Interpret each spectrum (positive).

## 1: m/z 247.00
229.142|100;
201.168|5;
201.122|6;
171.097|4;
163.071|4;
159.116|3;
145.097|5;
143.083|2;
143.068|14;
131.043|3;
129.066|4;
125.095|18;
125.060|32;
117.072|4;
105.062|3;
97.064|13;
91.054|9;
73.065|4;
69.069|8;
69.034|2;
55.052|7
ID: Small ions: 91.054 C7H7+. No confident formula. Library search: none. Observed at 10.4 min.

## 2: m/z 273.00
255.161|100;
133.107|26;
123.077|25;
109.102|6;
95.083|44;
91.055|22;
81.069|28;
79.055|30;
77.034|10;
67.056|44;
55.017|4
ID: Reads as inorganic or metal-containing ion. A better scan would help confirm this. Confidence 0.78. Observed at 10.4 min.

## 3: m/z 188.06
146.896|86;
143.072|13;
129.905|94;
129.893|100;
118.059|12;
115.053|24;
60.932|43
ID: Reads as inorganic or metal-containing ion. A better scan would help confirm this. Confidence 0.78. Observed at 10.4 min.

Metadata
Source: Mus musculus
Instrument: ABI Sciex 5600 TripleTOF
Sample: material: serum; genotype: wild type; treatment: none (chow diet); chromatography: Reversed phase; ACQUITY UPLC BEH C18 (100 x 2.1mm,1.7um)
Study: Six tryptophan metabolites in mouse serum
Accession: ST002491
